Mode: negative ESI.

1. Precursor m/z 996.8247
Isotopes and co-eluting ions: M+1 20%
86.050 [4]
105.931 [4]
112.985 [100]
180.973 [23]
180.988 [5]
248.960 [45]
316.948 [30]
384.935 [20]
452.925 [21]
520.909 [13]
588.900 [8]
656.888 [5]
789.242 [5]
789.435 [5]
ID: Reads as salt cluster ion (C15H11O26F6Na12-). RT 369 s. Energy setting: 30.

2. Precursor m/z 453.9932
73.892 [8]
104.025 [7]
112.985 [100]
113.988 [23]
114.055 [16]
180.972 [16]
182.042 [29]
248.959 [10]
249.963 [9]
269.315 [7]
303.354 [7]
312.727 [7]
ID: Reads as salt cluster ion (C10H9NO8F6Na3-). The spectrum may be mixed. RT 369 s. Energy setting: 30.

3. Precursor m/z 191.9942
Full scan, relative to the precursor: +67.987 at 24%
57.765 [2]
79.957 [5]
117.696 [2]
124.007 [100] C2H6NO3S- taurine
124.121 [70]
ID: [M-H+HCOONa]- of C2H7NO3S, probably Taurine, NCCS(=O)(=O)O. This ion alone may not settle the call. RT 362 s. Energy setting: 30.

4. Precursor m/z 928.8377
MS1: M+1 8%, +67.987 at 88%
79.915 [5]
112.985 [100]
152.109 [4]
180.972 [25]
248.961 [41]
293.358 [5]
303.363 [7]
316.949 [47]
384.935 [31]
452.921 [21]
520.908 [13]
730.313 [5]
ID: Reads as salt cluster ion (C14H10O24F6Na11-). RT 366 s. Energy setting: 30.

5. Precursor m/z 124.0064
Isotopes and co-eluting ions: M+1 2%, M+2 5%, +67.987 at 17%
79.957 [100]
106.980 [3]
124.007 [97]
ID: Likely inorganic or metal-containing ion. RT 369 s. Energy setting: 30.

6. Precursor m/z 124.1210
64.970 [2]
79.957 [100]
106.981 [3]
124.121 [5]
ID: Likely inorganic or metal-containing ion. The spectrum may be mixed. RT 365 s. Energy setting: 30.

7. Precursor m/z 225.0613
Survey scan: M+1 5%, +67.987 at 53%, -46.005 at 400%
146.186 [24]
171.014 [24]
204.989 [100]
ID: Tentative composition C7H13O8-. Much of the strong signal is not assigned to this ion. RT 346 s. Energy setting: 30.

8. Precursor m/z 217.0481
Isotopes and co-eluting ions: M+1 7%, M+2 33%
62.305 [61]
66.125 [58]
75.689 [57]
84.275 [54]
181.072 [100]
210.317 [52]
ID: Ion formula C6H14ClO6-; adduct and structure open. This ion alone may not settle the call. RT 376 s. Energy setting: 30.

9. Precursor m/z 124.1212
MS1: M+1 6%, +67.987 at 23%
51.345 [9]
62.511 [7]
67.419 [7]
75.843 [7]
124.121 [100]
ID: Likely inorganic or metal-containing ion. A better scan would help confirm this. RT 352 s. Energy setting: 30.

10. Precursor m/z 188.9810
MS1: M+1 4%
80.996 [100] C2F3- (C2HFO4 lost)
100.953 [17]
144.992 [40] C3HF4O2- (CO2 lost)
156.072 [14]
168.991 [32]
188.981 [35] C4HF4O4- precursor
ID: [M-H]- of C4H2F4O4, probably 2,2,3,3-tetrafluorobutanedioic acid, O=C(O)C(F)(F)C(F)(F)C(=O)O. RT 340 s. Energy setting: 30.
Structure candidates for C4H2F4O4 [M-H]-, most likely first: 2,2,3,3-tetrafluorobutanedioic acid, O=C(O)C(F)(F)C(F)(F)C(=O)O (0.72) | none of these (0.28)

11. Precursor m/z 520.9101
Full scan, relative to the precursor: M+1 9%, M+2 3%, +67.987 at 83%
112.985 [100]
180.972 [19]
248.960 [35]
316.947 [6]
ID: Likely inorganic or metal-containing ion. RT 367 s. Energy setting: 30.

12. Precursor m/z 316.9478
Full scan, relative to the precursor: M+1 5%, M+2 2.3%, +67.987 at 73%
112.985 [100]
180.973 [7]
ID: Reads as salt cluster ion (C5HO6F6Na2-). RT 366 s. Energy setting: 30.

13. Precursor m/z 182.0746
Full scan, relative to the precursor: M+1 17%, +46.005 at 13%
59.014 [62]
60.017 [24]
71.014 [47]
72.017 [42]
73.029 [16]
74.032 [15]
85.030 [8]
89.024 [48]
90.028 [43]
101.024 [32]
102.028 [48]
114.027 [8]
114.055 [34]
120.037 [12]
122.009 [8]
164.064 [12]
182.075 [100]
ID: Ion formula C6H13O6-; adduct and structure open. What was isolated is the M+1 isotope of that ion. RT 373 s. Energy setting: 30.

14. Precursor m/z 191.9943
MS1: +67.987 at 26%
71.196 [4]
79.957 [6]
124.007 [100] C2H6NO3S- taurine
169.910 [4]
ID: [M-H+HCOONa]- of C2H7NO3S, probably Taurine, NCCS(=O)(=O)O. This ion alone may not settle the call. RT 377 s. Energy setting: 30.

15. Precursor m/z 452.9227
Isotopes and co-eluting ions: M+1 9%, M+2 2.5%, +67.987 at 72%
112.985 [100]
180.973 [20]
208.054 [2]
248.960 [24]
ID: Likely inorganic or metal-containing ion. RT 367 s. Energy setting: 30.

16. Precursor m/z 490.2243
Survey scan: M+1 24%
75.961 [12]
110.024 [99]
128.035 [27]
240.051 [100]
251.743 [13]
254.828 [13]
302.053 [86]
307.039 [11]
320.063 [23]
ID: Tentative formulas, best first: C22H36NO11- 0.36. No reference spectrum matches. RT 339 s. Energy setting: 30.

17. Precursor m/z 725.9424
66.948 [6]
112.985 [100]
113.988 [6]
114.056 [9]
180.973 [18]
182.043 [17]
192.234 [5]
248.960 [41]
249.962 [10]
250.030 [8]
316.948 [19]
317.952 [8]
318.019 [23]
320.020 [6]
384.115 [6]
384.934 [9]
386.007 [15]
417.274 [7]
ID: Reads as salt cluster ion (C14H17NO20Na9-). The spectrum may be mixed. RT 370 s. Energy setting: 30.

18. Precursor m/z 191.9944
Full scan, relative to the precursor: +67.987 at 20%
79.957 [6]
124.007 [100] C2H6NO3S- taurine
124.121 [3]
ID: [M-H+HCOONa]- of C2H7NO3S, probably Taurine, NCCS(=O)(=O)O. This ion alone may not settle the call. RT 367 s. Energy setting: 30.

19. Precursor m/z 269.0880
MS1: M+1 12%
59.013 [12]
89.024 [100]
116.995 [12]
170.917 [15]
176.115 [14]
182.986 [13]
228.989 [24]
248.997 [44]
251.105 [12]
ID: Tentative composition C9H17O9-. RT 347 s. Energy setting: 30.

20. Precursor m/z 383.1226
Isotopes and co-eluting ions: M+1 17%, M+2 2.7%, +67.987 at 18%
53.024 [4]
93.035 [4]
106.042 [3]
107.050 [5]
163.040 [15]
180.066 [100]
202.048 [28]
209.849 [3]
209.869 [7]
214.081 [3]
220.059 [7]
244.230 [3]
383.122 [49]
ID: Formula: undetermined. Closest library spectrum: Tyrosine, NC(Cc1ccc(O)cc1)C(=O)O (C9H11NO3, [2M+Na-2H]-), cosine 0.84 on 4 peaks; too weak to name it. RT 353 s. Energy setting: 30.

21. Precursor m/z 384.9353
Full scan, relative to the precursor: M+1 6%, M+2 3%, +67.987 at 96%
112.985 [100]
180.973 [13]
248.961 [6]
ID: Reads as salt cluster ion (C6O6F9Na2-). RT 367 s. Energy setting: 30.

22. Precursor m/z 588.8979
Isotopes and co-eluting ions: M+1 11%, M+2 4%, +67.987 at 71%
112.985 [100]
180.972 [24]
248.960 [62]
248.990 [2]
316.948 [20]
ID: Likely inorganic or metal-containing ion. RT 368 s. Energy setting: 30.

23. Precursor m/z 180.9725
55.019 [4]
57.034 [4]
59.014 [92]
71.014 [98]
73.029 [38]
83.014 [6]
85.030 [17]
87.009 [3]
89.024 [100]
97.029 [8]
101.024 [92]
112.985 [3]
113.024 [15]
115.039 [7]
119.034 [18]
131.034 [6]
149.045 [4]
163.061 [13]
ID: Tentative formulas, best first: C4H6O4PS- 0.24. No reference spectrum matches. The spectrum may be mixed. RT 376 s. Energy setting: 30.

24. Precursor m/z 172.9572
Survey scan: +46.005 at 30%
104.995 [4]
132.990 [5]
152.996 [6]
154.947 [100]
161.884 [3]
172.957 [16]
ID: Likely inorganic or metal-containing ion. RT 356 s. Energy setting: 30.

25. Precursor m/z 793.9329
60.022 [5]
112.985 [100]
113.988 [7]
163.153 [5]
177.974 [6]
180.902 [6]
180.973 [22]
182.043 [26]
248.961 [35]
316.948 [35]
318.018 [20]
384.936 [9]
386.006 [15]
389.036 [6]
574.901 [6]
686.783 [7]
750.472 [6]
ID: Reads as salt cluster ion (C15H18NO22Na10-). The spectrum may be mixed. RT 370 s. Energy setting: 30.

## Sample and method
Mass spectrometer: Thermo Q Exactive HF hybrid Orbitrap
Run type: pooled QC
This injection: material: HEK cells; chromatography: HILIC; XBridge BEH Amide (100 x 2.1mm,2.5um)
Project: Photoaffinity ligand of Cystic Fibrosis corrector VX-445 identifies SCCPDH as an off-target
